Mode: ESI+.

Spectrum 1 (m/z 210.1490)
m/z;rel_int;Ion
55.055;11.4;C4H7+ loss of C8H13NO2
69.034;34.2;C4H5O+ loss of C8H15NO
83.086;19.1;C6H11+ loss of C6H9NO2
84.044;13.5;C4H6NO+ loss of C8H14O
97.101;57.7;C7H13+ loss of C5H7NO2
107.086;11.9;C8H11+ loss of C4H9NO2
109.101;14.7;C8H13+ loss of C4H7NO2
125.096;37.0;C8H13O+ loss of C4H7NO
186.113;19.6;
210.149;100.0;C12H20NO2+ precursor
Interpretation: Best ion formula, uncertain: C12H20NO2+. Confidence 0.78. RT = 3.7 min

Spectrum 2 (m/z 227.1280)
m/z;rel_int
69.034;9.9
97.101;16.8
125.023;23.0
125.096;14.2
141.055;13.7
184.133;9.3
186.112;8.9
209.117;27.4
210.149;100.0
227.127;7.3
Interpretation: Best ion formula, uncertain: C12H19O4+. Much of the strong signal is not assigned to this ion. RT = 3.7 min

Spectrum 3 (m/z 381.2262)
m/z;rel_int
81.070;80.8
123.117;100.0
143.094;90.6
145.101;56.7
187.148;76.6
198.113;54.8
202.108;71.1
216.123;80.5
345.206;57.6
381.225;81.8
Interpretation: Precursor loses 2 H2O to 345.206. Low-mass fragments fit 145.101 C11H13+, 123.117 C9H15+, 81.070 C6H9+. RT = 3.7 min

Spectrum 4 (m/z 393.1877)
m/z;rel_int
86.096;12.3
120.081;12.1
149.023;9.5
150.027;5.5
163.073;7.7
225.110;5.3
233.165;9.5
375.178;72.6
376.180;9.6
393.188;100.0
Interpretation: Precursor loses H2O to 375.178. Low-mass fragments fit 120.081 C8H10N+, 86.096 C5H12N+. Often a marker: 120.081 (phenylalanine immonium), 86.096 (leucine or isoleucine immonium); isomers are possible. RT = 3.7 min

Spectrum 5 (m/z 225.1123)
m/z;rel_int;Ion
85.028;100.0;C4H5O2+ loss of C8H12O2
121.101;20.9;
123.080;22.3;C8H11O+ loss of C4H6O3
139.039;79.3;C7H7O3+ loss of C5H10O
141.091;23.0;C8H13O2+ loss of C4H4O2
163.073;50.9;
167.070;21.2;C9H11O3+ loss of C3H6O
184.097;51.9;
207.102;51.3;C12H15O3+ loss of H2O
225.112;90.8;C12H17O4+ precursor
Interpretation: C12H17O4+; most likely C12H16O4 as [M+H]+. No structure assigned. Confidence 0.84. RT = 3.7 min.
Structure candidates for C12H16O4 [M+H]+, most likely first: Pogostone, Cc1cc(O)c(C(=O)CCC(C)C)c(=O)o1: 41% | 3-hexanoyl-4-hydroxy-6-methylpyran-2-one, CCCCCC(=O)c1c(O)cc(C)oc1=O: 23% | 4-hydroxy-6-methyl-3-(2-methylpentanoyl)pyran-2-one, CCCC(C)C(=O)c1c(O)cc(C)oc1=O: 4% | 5-(4-hydroxy-6-methyl-2-oxopyran-3-yl)-2-methylpentanal, Cc1cc(O)c(CCCC(C)C=O)c(=O)o1: 4% | other: 28%

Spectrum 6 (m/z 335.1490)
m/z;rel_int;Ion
95.049;27.2;C6H7O+
136.076;11.2;
158.027;21.5;
161.096;19.3;C11H13O+ loss of C7H10O5
201.091;10.1;C13H13O2+ loss of C5H10O4
249.076;12.7;C13H13O5+ loss of C5H10O
293.173;26.0;
294.041;12.8;
317.137;19.3;
335.148;100.0;C18H23O6+ precursor
Interpretation: C18H23O6+; most likely C18H22O6 as [M+H]+. No structure assigned. Confidence 0.72. RT = 3.7 min

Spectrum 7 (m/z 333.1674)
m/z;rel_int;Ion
70.065;4.4;
163.073;48.2;C8H12NaO2+ loss of C9H14O3
177.089;3.9;C9H14NaO2+ loss of C8H12O3
179.032;5.3;C7H8NaO4+ loss of C10H18O
180.039;5.3;
195.099;12.3;C9H16NaO3+ loss of C8H10O2
207.099;4.1;C10H16NaO3+ loss of C7H10O2
225.110;11.5;C10H18NaO4+ loss of C7H8O
239.125;15.2;C11H20NaO4+ loss of C6H6O
333.167;100.0;C17H26NaO5+ precursor
Interpretation: Best ion formula, uncertain: C17H26NaO5+. Confidence 0.63. RT = 3.7 min

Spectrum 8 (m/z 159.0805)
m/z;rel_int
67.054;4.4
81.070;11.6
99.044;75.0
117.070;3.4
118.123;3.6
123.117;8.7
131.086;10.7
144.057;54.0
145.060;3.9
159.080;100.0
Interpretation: Best ion formula, uncertain: C11H11O+. RT = 3.7 min

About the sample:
Source: Alternaria
MS platform: Q Exactive
Time: 3 weeks
Extract: ethyl acetate
Material: fungal culture extract
Method: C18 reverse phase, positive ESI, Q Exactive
Dataset: Chemical and Genetic Fungal Diversity
Accession: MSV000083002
